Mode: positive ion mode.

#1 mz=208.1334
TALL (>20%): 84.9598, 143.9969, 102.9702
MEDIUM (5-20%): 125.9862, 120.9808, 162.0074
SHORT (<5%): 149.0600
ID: Best ion formula, uncertain: C12H18NO2+. Much of the strong signal is not assigned to this ion. Elutes at 374 s.

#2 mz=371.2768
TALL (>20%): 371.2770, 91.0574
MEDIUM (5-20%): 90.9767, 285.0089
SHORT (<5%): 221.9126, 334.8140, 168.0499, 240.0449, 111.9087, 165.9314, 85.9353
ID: Best ion formula, uncertain: C19H40NaO5+. Another ion of the same compound would help confirm this. Elutes at 400 s.

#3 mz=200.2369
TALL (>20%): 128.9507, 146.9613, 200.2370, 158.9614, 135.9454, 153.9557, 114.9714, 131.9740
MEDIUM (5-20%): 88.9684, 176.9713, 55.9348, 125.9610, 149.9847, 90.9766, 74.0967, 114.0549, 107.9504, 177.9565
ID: Best ion formula, uncertain: C13H30N+. The call may need more than this one scan. Much of the strong signal is not assigned to this ion. Elutes at 309 s.

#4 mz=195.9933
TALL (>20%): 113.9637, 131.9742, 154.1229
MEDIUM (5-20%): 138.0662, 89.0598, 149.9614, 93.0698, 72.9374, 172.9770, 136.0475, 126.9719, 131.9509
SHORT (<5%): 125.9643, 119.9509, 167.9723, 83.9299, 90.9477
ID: Likely inorganic or metal-containing ion. Elutes at 252 s.

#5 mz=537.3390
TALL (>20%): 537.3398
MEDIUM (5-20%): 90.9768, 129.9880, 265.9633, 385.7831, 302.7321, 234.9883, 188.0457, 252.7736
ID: Ion formula C28H50NaO8+; adduct and structure open. Another ion of the same compound would help confirm this. Elutes at 385 s.

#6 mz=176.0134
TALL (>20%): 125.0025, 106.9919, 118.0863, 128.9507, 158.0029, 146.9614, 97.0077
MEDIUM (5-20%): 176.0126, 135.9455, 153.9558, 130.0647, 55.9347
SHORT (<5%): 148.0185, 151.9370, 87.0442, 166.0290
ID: Mass differences fit H2O to 158.0029. Elutes at 183 s.

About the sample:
Acquired on: Q Exactive
Run details: run type: blank; method: C18 RP UHPLC positive, Q Exactive
Project: Neurogerm Core buffer-stored samples.
Tags: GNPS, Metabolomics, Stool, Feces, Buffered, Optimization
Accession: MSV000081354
